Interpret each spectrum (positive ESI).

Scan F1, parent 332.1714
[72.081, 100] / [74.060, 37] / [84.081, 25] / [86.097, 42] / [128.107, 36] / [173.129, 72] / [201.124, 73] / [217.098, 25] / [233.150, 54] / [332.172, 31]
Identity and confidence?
Small ions: 173.129 C8H17N2O2+, 128.107 C7H14NO+, 86.097 C5H12N+, 84.081 C5H10N+, 74.060 C3H8NO+, 72.081 C4H10N+. Retention time: 142 s.

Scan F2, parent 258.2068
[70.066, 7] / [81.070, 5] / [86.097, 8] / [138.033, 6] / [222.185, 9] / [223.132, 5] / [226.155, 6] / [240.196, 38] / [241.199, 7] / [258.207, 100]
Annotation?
Ion formula probably C14H28NO3+. Retention time: 155 s.
Annotated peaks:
  70.066 = C4H8N+
  81.070 = C6H9+
  86.097 = C5H12N+
  222.185 = C14H24NO+ (loss of 2 H2O)
  240.196 = C14H26NO2+ (loss of H2O)
  258.207 = C14H28NO3+ precursor

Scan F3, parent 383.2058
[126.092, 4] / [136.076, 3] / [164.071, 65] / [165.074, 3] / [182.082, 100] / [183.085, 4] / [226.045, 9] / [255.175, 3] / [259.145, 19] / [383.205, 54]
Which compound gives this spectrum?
Candidate ion formulas, none certain: C14H32N4O6P+ 0.67. If right, neutral C14H31N4O6P, [M+H]+. Assuming C14H32N4O6P+: assigned ions: 182.082 C9H12NO3+, 164.071 C9H10NO2+, 126.092 C7H12NO+. Retention time: 189 s.

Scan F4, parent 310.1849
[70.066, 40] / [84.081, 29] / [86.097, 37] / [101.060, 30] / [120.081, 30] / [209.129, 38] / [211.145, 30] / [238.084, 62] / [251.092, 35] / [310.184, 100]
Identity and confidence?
Small ions: 120.081 C8H10N+, 101.060 C5H9O2+, 86.097 C5H12N+, 84.081 C5H10N+, 70.066 C4H8N+. Retention time: 143 s.

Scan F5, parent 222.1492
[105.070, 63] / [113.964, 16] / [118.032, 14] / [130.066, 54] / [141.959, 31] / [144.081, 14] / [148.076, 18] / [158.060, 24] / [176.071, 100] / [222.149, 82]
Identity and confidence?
Ion formula probably C13H20NO2+. Some main peaks are unassigned, so the spectrum may be mixed. Retention time: 138 s.

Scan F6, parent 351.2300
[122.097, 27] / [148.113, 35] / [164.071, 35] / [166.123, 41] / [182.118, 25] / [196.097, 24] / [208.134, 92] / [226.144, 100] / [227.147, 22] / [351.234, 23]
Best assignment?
Small ions: 166.123 C10H16NO+, 148.113 C10H14N+, 122.097 C8H12N+. Retention time: 206 s.

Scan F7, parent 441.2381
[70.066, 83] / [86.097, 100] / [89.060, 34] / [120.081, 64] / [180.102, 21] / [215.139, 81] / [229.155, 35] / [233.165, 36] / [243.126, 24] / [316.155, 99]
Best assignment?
Candidate ion formulas, none certain: C25H33N2O5+ 0.35. Small ions: 120.081 C8H10N+, 89.060 C4H9O2+, 86.097 C5H12N+, 70.066 C4H8N+. Retention time: 169 s.

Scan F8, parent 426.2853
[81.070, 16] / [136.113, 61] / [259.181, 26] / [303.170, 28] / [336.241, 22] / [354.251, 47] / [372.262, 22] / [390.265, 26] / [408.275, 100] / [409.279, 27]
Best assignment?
C23H40NO6+; most likely C23H39NO6 as [M+H]+. No structure assigned. Retention time: 240 s.
Annotated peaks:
  81.070 = C6H9+
  136.113 = C9H14N+
  390.265 = C23H36NO4+ (loss of 2 H2O)
  408.275 = C23H38NO5+ (loss of H2O)

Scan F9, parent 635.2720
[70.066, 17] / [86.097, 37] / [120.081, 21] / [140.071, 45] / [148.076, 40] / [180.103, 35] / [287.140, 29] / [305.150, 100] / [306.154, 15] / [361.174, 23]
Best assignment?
Small ions: 140.071 C7H10NO2+, 120.081 C8H10N+, 86.097 C5H12N+, 70.066 C4H8N+. Retention time: 186 s.

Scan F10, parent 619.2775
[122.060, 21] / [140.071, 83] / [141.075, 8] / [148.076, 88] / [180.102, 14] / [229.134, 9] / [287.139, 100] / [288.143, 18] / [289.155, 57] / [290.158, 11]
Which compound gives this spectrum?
C33H39N4O8+; most likely C33H38N4O8 as [M+H]+. No structure assigned. Likely class: Tetrapyrroles and derivatives. Retention time: 218 s.
Ranked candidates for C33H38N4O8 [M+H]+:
  C=CC1=C(C)C(Cc2[nH]c(C3c4[nH]c(CC5NC(=O)C(C)=C5CCO)c(C)c4C(=O)C3C(=O)O)c(CCC(=O)O)c2C)NC1=O (in silico): 19%
  not listed: 81%
Annotated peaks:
  122.060 = C7H8NO+
  140.071 = C7H10NO2+
  148.076 = C9H10NO+
  180.102 = C10H14NO2+
  229.134 = C14H17N2O+
  287.139 = C16H19N2O3+
  289.155 = C16H21N2O3+

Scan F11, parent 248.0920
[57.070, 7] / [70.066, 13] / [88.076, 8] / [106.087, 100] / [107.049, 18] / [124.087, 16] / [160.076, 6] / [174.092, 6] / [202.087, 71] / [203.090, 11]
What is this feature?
Ion formula probably C13H14NO4+. Retention time: 136 s.

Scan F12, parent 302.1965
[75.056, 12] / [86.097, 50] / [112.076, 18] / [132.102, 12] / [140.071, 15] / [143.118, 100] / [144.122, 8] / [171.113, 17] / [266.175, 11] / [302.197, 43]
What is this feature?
Ion formula probably C15H28NO5+. This ion alone may not settle the call. Retention time: 154 s.

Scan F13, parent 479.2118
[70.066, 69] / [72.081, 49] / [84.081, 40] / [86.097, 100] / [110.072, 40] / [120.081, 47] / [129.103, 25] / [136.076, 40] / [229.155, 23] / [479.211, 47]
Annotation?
Candidate ion formulas, none certain: C26H31N4O3S+ 0.30. Small ions: 136.076 C8H10NO+, 129.103 C6H13N2O+, 120.081 C8H10N+, 110.072 C5H8N3+, 86.097 C5H12N+, 84.081 C5H10N+, 72.081 C4H10N+, 70.066 C4H8N+. Retention time: 148 s.

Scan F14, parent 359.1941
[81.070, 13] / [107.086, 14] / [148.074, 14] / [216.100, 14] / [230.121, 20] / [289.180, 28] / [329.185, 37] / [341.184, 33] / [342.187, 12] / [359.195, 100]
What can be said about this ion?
Ion formula probably C18H28N2NaO4+. This ion alone may not settle the call. Retention time: 202 s.
Annotated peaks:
  81.070 = C6H9+
  107.086 = C8H11+
  148.074 = C7H11NNaO+
  216.100 = C11H15NNaO2+
  289.180 = C18H25O3+ (loss of H3N2NaO)
  329.185 = C17H26N2NaO3+ (loss of CH2O)
  341.184 = C18H26N2NaO3+ (loss of H2O)
  359.195 = C18H28N2NaO4+ precursor

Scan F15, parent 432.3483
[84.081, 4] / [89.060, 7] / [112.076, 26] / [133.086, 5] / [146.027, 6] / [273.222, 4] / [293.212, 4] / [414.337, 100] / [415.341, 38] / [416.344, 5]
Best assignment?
Tentatively CC1CNC2C(C)C3C(CC4C5CCC6CC(O)CCC6(C)C5CCC43C)OC2(O)C1 or a related isomer (C27H45NO3, [M+H]+). Likely class: Steroids and steroid derivatives. Retention time: 222 s.
Ranked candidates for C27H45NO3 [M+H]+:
  CC1CNC2C(C)C3C(CC4C5CCC6CC(O)CCC6(C)C5CCC43C)OC2(O)C1: 35%
  CC1CNC2(CC1O)OC1CC3C4CCC5CC(O)CCC5(C)C4CCC3(C)C1C2C: 6%
  Peimine, CC1CCC2N(C1)CC1C3CC4C(CC(O)C5CC(O)CCC54C)C3CCC1C2(C)O: 3%
  not listed: 56%
Annotated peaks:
  112.076 = C6H10NO+
  414.337 = C27H44NO2+ (loss of H2O)

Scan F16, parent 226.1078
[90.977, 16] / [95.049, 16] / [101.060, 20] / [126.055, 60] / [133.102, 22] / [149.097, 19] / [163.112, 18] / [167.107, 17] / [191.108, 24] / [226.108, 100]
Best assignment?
C11H16NO4+; most likely C11H15NO4 as [M+H]+. No structure assigned. Retention time: 136 s.
Annotated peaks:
  95.049 = C6H7O+
  101.060 = C5H9O2+
  126.055 = C6H8NO2+
  133.102 = C10H13+ (loss of CH3NO4)
  149.097 = C10H13O+ (loss of CH3NO3)
  167.107 = C10H15O2+ (loss of CHNO2)
  226.108 = C11H16NO4+ precursor

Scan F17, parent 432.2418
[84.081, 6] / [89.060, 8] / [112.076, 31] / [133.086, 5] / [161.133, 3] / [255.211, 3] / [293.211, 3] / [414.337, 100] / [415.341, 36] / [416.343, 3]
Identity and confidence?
Ion formula probably C21H38NO6S+. A better scan would help confirm this. Some main peaks are unassigned, so the spectrum may be mixed. Retention time: 222 s.

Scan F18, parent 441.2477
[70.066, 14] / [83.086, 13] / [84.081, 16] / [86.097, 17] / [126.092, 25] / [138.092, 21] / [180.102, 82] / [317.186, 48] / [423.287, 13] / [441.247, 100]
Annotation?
Small ions: 138.092 C8H12NO+, 126.092 C7H12NO+, 86.097 C5H12N+, 84.081 C5H10N+, 83.086 C6H11+, 70.066 C4H8N+. Retention time: 192 s.

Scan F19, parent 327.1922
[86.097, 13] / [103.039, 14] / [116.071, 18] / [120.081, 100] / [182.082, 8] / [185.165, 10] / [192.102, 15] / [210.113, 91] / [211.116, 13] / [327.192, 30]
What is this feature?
Ion formula probably C16H27N2O5+. Retention time: 131 s.
Annotated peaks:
  86.097 = C5H12N+
  103.039 = C4H7O3+
  116.071 = C5H10NO2+
  120.081 = C8H10N+
  182.082 = C9H12NO3+
  185.165 = C10H21N2O+
  192.102 = C11H14NO2+
  210.113 = C11H16NO3+
  327.192 = C16H27N2O5+ precursor

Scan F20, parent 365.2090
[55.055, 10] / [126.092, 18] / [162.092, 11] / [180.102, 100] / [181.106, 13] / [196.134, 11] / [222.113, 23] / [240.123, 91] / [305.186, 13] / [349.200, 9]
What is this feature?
Small ions: 126.092 C7H12NO+, 55.055 C4H7+. Retention time: 209 s.

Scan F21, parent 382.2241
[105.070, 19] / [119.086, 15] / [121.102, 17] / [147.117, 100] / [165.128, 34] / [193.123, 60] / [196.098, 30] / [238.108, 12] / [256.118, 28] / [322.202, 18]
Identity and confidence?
C20H32NO6+; most likely C20H31NO6 as [M+H]+. No structure assigned. Retention time: 198 s.
Annotated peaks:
  105.070 = C8H9+
  119.086 = C9H11+
  121.102 = C9H13+
  147.117 = C11H15+
  165.128 = C11H17O+
  193.123 = C12H17O2+
  196.098 = C10H14NO3+
  238.108 = C12H16NO4+
  256.118 = C12H18NO5+
  322.202 = C18H28NO4+ (loss of C2H4O2)

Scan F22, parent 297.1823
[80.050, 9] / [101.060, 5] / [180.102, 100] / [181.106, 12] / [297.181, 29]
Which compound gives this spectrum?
Candidate ion formulas, none certain: C15H25N2O4+ 0.17. Small ions: 80.050 C5H6N+. Retention time: 143 s.

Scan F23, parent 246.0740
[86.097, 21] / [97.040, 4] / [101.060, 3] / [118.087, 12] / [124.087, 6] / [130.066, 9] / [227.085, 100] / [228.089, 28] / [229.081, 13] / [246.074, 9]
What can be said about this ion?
Ion formula C11H13NNaO4+; adduct and structure open. This ion alone may not settle the call. Some main peaks are unassigned, so the spectrum may be mixed. Retention time: 142 s.

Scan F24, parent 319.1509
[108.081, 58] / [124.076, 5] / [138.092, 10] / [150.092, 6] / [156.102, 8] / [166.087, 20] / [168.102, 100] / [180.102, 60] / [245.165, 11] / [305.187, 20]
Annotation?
Candidate ion formulas, none certain: C13H23N2O7+ 0.11. Small ions: 156.102 C8H14NO2+, 150.092 C9H12NO+, 138.092 C8H12NO+, 124.076 C7H10NO+, 108.081 C7H10N+. Retention time: 185 s.

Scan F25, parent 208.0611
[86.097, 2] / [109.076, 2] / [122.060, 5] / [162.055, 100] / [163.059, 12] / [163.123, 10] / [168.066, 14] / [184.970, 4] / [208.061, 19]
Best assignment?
C10H10NO4+; most likely C10H9NO4 as [M+H]+. No structure assigned. Retention time: 112 s.
Annotated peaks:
  122.060 = C7H8NO+ (loss of C3H2O3)
  162.055 = C9H8NO2+ (loss of CH2O2)
  208.061 = C10H10NO4+ precursor

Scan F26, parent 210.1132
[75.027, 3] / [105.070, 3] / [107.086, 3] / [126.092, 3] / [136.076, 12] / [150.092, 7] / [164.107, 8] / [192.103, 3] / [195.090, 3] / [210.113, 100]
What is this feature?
Ion formula C11H16NO3+; adduct and structure open. A better scan would help confirm this. Retention time: 202 s.
Annotated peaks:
  105.070 = C8H9+
  107.086 = C8H11+
  126.092 = C7H12NO+ (loss of C4H4O2)
  136.076 = C8H10NO+ (loss of C3H6O2)
  150.092 = C9H12NO+ (loss of C2H4O2)
  164.107 = C10H14NO+ (loss of CH2O2)
  192.103 = C11H14NO2+ (loss of H2O)
  195.090 = C10H13NO3+•
  210.113 = C11H16NO3+ precursor

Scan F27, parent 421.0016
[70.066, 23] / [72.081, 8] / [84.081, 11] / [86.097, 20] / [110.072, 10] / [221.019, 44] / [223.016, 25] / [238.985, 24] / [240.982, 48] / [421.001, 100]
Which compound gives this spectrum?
Small ions: 110.072 C5H8N3+, 86.097 C5H12N+, 84.081 C5H10N+, 72.081 C4H10N+, 70.066 C4H8N+. Retention time: 145 s.

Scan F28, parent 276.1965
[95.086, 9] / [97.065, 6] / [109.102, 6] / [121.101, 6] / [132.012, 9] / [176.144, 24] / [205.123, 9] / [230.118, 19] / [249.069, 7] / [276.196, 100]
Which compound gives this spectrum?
Ion formula probably C17H26NO2+. A better scan would help confirm this. Retention time: 180 s.
Annotated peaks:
  95.086 = C7H11+
  97.065 = C6H9O+
  109.102 = C8H13+
  121.101 = C9H13+
  176.144 = C12H18N+
  205.123 = C13H17O2+ (loss of C4H9N)
  276.196 = C17H26NO2+ precursor

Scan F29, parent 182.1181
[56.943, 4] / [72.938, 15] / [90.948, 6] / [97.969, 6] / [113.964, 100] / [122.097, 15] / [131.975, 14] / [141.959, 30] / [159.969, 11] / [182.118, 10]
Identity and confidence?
Ion formula probably C10H16NO2+. This spectrum alone may not be enough to confirm it. Some main peaks are unassigned, so the spectrum may be mixed. Retention time: 219 s.

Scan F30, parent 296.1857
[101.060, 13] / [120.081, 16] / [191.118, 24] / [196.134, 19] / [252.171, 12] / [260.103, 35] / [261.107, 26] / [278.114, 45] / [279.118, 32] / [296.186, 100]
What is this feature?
Small ions: 120.081 C8H10N+, 101.060 C5H9O2+. Retention time: 107 s.

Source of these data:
Source: Homo sapiens
Instrument: Q Exactive
Sample: material: feces; extract: methanol-water (1:1); method: Q Exactive, C18 reverse phase, positive mode; treatment: vegan diet; material form: aqueous
Data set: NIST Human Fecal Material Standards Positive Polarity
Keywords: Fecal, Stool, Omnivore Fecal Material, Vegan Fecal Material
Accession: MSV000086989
